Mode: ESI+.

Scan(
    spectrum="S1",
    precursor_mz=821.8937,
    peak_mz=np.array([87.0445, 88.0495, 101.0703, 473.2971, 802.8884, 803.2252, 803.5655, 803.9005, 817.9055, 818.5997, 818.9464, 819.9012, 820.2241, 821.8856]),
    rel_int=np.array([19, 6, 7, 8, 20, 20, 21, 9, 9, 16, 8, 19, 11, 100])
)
By mass alone: 101.0703 C4H9N2O+, 87.0445 C4H7O2+. RT 10.5 min.

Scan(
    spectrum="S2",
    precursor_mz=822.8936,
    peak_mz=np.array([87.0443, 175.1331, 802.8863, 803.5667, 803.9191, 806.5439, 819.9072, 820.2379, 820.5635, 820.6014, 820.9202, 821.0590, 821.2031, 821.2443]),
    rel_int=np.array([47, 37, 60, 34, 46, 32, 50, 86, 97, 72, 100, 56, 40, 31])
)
Precursor loses HF to 802.8863. By mass alone: 87.0443 C4H7O2+. RT 10.8 min.

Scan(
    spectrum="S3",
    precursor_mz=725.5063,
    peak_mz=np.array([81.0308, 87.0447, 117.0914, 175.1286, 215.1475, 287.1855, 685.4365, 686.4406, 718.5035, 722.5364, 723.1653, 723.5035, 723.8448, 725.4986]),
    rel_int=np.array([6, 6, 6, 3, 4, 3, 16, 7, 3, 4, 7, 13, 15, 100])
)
By mass alone: 117.0914 C6H13O2+, 87.0447 C4H7O2+. RT 10.8 min.

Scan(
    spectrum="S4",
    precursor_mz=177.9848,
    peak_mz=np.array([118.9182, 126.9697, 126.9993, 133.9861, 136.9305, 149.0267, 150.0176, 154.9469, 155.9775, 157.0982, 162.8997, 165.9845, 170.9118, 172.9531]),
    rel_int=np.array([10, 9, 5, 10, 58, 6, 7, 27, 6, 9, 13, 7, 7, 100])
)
Reads as inorganic or metal-containing ion. RT 11.2 min.

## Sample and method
Species: Homo sapiens
Mass spectrometer: maXis
Sample: material: feces
Dataset: Danone fermentation study
Tags: fecal, fermentation, fermented foods
Repository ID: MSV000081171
